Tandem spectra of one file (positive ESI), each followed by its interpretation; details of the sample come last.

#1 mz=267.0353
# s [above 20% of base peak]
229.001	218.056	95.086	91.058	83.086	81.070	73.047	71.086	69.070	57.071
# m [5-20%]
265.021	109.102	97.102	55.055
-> Not annotated. Retention 890 s.

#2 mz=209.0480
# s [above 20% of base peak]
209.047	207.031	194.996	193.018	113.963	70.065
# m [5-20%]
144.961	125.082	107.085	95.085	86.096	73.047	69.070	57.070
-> Reads as siloxane background ion. A better scan would help confirm this. Retention 890 s.

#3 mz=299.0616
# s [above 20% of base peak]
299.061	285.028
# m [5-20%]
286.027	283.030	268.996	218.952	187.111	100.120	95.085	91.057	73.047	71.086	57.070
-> Low-mass fragments fit 71.086 C5H11+, 57.070 C4H9+. Retention 891 s.

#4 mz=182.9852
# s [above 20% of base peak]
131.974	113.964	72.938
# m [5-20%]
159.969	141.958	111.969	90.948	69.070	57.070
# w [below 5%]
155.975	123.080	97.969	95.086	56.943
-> Reads as inorganic or metal-containing ion. Retention 891 s.

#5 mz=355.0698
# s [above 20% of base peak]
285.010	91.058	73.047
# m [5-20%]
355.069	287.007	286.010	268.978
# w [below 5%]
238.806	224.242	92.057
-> Reads as siloxane background ion. Retention 892 s.

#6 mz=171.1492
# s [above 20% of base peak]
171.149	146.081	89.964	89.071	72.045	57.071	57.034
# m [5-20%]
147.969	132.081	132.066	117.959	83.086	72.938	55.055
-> Fragment formulas: 89.071 C3H9N2O+, 72.045 C3H6NO+, 57.071 C4H9+, 57.034 C3H5O+. Ion C9H19N2O+, likely [M+H]+ of C9H18N2O; structure open. Retention 893 s.

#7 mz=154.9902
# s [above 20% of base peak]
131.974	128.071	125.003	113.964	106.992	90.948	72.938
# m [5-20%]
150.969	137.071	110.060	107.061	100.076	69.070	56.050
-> No confident match or formula. Retention 893 s.

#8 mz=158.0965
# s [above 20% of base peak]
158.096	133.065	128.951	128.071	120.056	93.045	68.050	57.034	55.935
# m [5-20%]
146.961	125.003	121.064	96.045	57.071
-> Low-mass fragments fit 68.050 C4H6N+. Retention 893 s.

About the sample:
Source given for the study: environmental samples
Acquired on: Q Exactive HF
Preparation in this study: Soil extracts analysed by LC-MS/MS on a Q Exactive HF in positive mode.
Setting: forest
Material: forest soil
Method: positive mode LC-MS/MS, Q Exactive HF
Project: Tuebingen Forest Soil Meta-Metabolome
MassIVE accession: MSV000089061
